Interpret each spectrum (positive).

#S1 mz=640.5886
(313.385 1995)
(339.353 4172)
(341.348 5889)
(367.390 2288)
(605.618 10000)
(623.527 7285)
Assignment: Ion formula probably C39H78NO5+. Some main peaks are unassigned, so the spectrum may be mixed. It comes off at 1466 s.

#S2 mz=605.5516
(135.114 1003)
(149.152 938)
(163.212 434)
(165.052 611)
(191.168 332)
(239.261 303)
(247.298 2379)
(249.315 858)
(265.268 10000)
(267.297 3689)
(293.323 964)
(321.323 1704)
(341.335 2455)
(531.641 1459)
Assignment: Ion formula probably C39H73O4+. Some main peaks are unassigned, so the spectrum may be mixed. It comes off at 1467 s.

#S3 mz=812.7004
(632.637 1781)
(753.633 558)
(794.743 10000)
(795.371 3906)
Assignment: The ion is C48H94NO8+. A better scan would help confirm this. Some main peaks are unassigned, so the spectrum may be mixed. It comes off at 1474 s.

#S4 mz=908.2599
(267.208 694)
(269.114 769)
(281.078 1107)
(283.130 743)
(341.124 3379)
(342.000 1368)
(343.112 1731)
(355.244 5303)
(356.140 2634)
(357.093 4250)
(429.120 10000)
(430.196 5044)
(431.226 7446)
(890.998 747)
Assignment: Reads as siloxane background ion. A better scan would help confirm this. It comes off at 1467 s.

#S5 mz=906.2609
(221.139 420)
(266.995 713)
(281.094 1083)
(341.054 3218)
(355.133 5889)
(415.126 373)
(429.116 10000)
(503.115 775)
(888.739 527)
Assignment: Reads as siloxane background ion. A better scan would help confirm this. It comes off at 1466 s.

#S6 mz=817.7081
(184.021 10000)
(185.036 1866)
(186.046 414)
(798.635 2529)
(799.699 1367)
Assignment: Ion formula probably C47H96N2O6P+. The selected precursor is its M+2 isotope peak. It comes off at 1465 s.

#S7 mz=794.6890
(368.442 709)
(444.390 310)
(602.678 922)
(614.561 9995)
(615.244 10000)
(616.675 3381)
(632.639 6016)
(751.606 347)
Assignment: The ion is C48H92NO7+. A better scan would help confirm this. It comes off at 1475 s.

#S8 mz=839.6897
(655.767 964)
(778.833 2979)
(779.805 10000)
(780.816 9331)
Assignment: The ion is C47H95N2NaO6P+. The selected precursor is its M+2 isotope peak. It comes off at 1469 s.

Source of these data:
Source: Homo sapiens
Acquired on: LTQ Orbitrap Velos
Preparation in this study: Bligh-Dyer chloroform/methanol/water extraction with internal standards; reverse-phase CSH C18 LC-MS/MS on Velos Orbitrap, positive mode, 34 min gradient.
Time: 48 h
Treatment: viral protein NSP1 plasmid
Strain: HEK293T
Material: cells
Data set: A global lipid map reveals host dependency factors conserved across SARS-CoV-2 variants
